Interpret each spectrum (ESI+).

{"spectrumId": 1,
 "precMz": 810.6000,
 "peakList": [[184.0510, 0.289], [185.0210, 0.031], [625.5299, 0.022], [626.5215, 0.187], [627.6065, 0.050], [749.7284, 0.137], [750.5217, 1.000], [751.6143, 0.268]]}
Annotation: Best ion formula, uncertain: C46H85NO8P+. This scan alone may not settle the call. It comes off at 20.6 min.

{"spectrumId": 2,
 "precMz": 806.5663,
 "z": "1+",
 "peakList": [[183.9913, 1.000, "C7H5O4P+•"], [622.4637, 0.095], [623.4380, 0.037], [626.5505, 0.028], [745.4837, 0.044], [746.4304, 0.478], [747.4252, 0.180]]}
Annotation: Best ion formula, uncertain: C46H81NO8P+. (p = 0.59). It comes off at 17.7 min.

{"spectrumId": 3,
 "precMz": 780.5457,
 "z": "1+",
 "peakList": [[95.0850, 0.023], [146.9814, 1.000, "C2H5NaO4P+"], [184.0729, 0.273], [239.2361, 0.022], [263.2368, 0.023], [441.2373, 0.024], [465.2366, 0.066, "C23H39NaO6P+"], [575.5022, 0.510], [597.4845, 0.946], [721.4771, 0.239, "C39H71NaO8P+ (loss of C3H9N)"], [780.5498, 0.070, "C42H80NNaO8P+ (precursor)"]]}
Annotation: C42H80NNaO8P+; most likely C42H80NO8P as [M+Na]+. No structure assigned. Likely class: Glycerophospholipids. (p = 0.83). It comes off at 18.8 min.

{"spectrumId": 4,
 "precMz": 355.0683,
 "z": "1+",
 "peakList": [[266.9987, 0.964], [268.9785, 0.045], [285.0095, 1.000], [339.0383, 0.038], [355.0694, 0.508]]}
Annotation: Reads as siloxane background ion. (p = 0.95). It comes off at 20.1 min.

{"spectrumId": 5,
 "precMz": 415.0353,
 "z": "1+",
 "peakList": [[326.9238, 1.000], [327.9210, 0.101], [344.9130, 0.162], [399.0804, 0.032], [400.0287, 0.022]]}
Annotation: Reads as inorganic or metal-containing ion. (p = 0.65). It comes off at 18.3 min.

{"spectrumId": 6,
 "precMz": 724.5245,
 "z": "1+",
 "peakList": [[266.2665, 0.029], [361.2895, 0.327, "C27H37+"], [364.2407, 1.000], [583.4620, 0.026], [706.4989, 0.119]]}
Annotation: Best ion formula, uncertain: C41H75NO7P+. This scan alone may not settle the call. (p = 0.78). It comes off at 19.8 min.

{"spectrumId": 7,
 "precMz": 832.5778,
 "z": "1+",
 "peakList": [[146.9816, 0.390, "C2H5NaO4P+"], [341.3044, 0.067, "C21H41O3+"], [489.2375, 0.045, "C25H39NaO6P+"], [627.5347, 0.152, "C41H71O4+"], [649.5156, 1.000], [773.5090, 0.178, "C43H75NaO8P+ (loss of C3H9N)"], [832.5831, 0.054, "C46H84NNaO8P+ (precursor)"]]}
Annotation: Tentatively the lipid PC 38:4 (C46H84NO8P, [M+Na]+). (p = 0.50). It comes off at 20.4 min.

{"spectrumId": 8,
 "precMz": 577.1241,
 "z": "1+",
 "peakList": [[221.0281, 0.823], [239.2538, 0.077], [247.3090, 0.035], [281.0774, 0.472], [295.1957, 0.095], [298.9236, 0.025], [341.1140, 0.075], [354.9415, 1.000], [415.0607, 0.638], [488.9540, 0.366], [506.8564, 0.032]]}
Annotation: Reads as siloxane background ion. This scan alone may not settle the call. (p = 0.93). It comes off at 20.1 min.

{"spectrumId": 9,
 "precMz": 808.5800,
 "peakList": [[146.9816, 0.536, "C2H5NaO4P+"], [184.0731, 0.146], [465.2373, 0.036], [603.5346, 0.305, "C39H71O4+"], [625.5162, 1.000], [749.5086, 0.674, "C41H75NaO8P+ (loss of C3H9N)"], [808.5818, 0.448, "C44H84NNaO8P+ (precursor)"]]}
Annotation: Best ion formula, uncertain: C44H84NNaO8P+. Likely class: Glycerophospholipids. (p = 0.64). It comes off at 20.7 min.

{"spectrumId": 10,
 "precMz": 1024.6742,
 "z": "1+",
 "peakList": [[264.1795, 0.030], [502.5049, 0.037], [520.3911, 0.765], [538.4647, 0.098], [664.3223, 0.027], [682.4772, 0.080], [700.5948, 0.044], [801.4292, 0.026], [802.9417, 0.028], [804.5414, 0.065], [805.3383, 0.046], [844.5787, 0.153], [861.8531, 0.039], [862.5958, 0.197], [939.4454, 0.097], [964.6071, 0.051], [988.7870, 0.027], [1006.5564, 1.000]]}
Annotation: Best ion formula, uncertain: C52H98NO18+. This scan alone may not settle the call. Some main peaks are unassigned, so the spectrum may be mixed. It comes off at 17.4 min.

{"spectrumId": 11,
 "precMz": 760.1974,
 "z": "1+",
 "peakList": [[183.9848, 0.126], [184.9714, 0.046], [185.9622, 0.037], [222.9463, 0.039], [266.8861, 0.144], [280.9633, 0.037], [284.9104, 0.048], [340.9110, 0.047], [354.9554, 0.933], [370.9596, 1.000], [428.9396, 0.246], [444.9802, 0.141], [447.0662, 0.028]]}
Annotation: Reads as siloxane background ion. This scan alone may not settle the call. (p = 0.93). It comes off at 17.6 min.

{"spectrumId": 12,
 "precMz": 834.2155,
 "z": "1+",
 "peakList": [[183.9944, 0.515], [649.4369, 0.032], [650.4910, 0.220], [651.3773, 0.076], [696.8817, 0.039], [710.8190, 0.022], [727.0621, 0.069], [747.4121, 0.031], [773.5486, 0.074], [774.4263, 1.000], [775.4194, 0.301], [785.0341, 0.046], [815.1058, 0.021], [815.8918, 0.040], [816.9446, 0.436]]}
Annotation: Reads as siloxane background ion. This scan alone may not settle the call. (p = 0.93). It comes off at 19.6 min.

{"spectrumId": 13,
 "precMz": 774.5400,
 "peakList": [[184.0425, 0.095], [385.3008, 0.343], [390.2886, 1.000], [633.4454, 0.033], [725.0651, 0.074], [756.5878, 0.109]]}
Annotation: The ion is C45H77NO7P+. Likely class: Glycerophospholipids. This scan alone may not settle the call. (p = 0.90). It comes off at 19.5 min.

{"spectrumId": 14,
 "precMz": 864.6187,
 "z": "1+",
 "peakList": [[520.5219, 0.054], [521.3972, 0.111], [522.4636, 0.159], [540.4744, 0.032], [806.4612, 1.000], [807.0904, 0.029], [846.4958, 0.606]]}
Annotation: Best ion formula, uncertain: C46H88NO13+. The selected precursor is its M+2 isotope peak. It comes off at 18.0 min.

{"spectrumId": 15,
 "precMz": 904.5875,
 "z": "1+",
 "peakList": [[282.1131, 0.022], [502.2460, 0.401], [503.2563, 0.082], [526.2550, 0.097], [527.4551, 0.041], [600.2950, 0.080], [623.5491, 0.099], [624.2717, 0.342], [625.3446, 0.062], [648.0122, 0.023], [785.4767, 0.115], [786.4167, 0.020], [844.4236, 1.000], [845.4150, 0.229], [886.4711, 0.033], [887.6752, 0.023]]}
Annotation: Best ion formula, uncertain: C47H87NO13P+. Some main peaks are unassigned, so the spectrum may be mixed. It comes off at 17.0 min.

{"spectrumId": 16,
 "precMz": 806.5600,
 "peakList": [[146.9816, 0.527, "C2H5NaO4P+"], [184.0732, 0.097], [465.2374, 0.033], [601.5189, 0.274, "C39H69O4+"], [623.5001, 1.000], [747.4935, 0.596, "C41H73NaO8P+ (loss of C3H9N)"], [806.5667, 0.378, "C44H82NNaO8P+ (precursor)"]]}
Annotation: Probably PC 36:3, C44H82NO8P, as [M+Na]+. (p = 0.84). It comes off at 18.8 min.

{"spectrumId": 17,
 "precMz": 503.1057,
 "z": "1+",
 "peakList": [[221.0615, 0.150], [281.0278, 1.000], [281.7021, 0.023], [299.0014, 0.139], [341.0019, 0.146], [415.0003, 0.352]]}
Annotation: Reads as siloxane background ion. This scan alone may not settle the call. (p = 0.93). It comes off at 18.4 min.

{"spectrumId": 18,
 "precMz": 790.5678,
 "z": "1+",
 "peakList": [[146.9816, 0.421, "C2H5NaO4P+"], [184.0729, 0.022], [237.0793, 0.023], [585.5237, 0.249, "C39H69O3+"], [605.5499, 0.072, "C39H73O4+ (loss of C5H9NNaO3P)"], [607.5052, 0.658], [731.4973, 1.000, "C41H73NaO7P+ (loss of C3H9N)"], [790.5705, 0.071, "C44H82NNaO7P+ (precursor)"]]}
Annotation: C44H82NNaO7P+; most likely C44H82NO7P as [M+Na]+. No structure assigned. Likely class: Glycerophospholipids. (p = 0.75). It comes off at 19.7 min.

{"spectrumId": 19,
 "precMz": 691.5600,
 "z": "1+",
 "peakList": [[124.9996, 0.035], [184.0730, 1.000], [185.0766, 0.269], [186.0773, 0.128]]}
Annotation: Reads as inorganic or metal-containing ion. This scan alone may not settle the call. (p = 0.78). It comes off at 16.8 min.

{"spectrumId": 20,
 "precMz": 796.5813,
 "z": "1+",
 "peakList": [[183.9789, 1.000], [185.0551, 0.025], [655.5061, 0.109, "C38H72O6P+ (loss of C7H11NO2)"], [673.5007, 0.023], [736.3238, 0.059], [737.4789, 0.035], [753.4207, 0.244]]}
Annotation: C45H83NO8P+; most likely C45H82NO8P as [M+H]+. No structure assigned. Likely class: Glycerophospholipids. This scan alone may not settle the call. (p = 0.83). It comes off at 19.5 min.

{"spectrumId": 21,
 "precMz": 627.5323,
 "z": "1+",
 "peakList": [[91.0538, 0.213, "C7H7+"], [93.0695, 0.133, "C7H9+"], [95.0851, 0.398, "C7H11+"], [97.1007, 0.120, "C7H13+"], [105.0695, 0.224, "C8H9+"], [107.0851, 0.092, "C8H11+"], [109.1009, 0.221, "C8H13+"], [117.0695, 0.086, "C9H9+"], [119.0852, 0.303, "C9H11+"], [121.1009, 0.115, "C9H13+"], [123.1166, 0.114, "C9H15+"], [131.0853, 0.133, "C10H11+"], [133.1008, 0.246, "C10H13+"], [147.1164, 0.107, "C11H15+"], [203.1791, 0.224, "C15H23+"], [341.3041, 1.000, "C21H41O3+"], [395.3142, 0.108, "C24H43O4+"], [627.5343, 0.274, "C41H71O4+ (precursor)"]]}
Annotation: Best ion formula, uncertain: C41H71O4+. It comes off at 17.0 min.

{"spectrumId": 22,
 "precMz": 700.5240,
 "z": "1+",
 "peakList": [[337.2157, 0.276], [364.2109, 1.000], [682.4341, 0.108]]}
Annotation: The ion is C39H75NO7P+. This scan alone may not settle the call. It comes off at 20.2 min.

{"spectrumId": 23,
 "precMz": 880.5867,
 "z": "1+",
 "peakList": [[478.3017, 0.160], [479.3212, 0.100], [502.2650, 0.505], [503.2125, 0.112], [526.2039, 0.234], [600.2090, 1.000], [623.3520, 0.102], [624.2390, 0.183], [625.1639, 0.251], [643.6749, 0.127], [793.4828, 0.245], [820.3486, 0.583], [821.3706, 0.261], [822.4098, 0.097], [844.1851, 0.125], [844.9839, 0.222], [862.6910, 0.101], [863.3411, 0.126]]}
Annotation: Best ion formula, uncertain: C45H87NO13P+. Some main peaks are unassigned, so the spectrum may be mixed. It comes off at 17.1 min.

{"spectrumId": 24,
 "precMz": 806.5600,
 "peakList": [[146.9816, 0.415, "C2H5NaO4P+"], [184.0732, 0.035], [491.2536, 0.026], [601.5189, 0.238, "C39H69O4+"], [623.5001, 1.000], [747.4934, 0.594, "C41H73NaO8P+ (loss of C3H9N)"], [806.5668, 0.344, "C44H82NNaO8P+ (precursor)"]]}
Annotation: Probably PC 36:3, C44H82NO8P, as [M+Na]+. (p = 0.84). It comes off at 19.2 min.

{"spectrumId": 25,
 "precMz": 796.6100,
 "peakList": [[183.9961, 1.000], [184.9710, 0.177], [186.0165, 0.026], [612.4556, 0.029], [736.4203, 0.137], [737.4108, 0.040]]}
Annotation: Best ion formula, uncertain: C46H85NO7P+. The selected precursor is its M+2 isotope peak. It comes off at 19.7 min.

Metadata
Species: Homo sapiens
Mass spectrometer: LTQ Velos ETD
Study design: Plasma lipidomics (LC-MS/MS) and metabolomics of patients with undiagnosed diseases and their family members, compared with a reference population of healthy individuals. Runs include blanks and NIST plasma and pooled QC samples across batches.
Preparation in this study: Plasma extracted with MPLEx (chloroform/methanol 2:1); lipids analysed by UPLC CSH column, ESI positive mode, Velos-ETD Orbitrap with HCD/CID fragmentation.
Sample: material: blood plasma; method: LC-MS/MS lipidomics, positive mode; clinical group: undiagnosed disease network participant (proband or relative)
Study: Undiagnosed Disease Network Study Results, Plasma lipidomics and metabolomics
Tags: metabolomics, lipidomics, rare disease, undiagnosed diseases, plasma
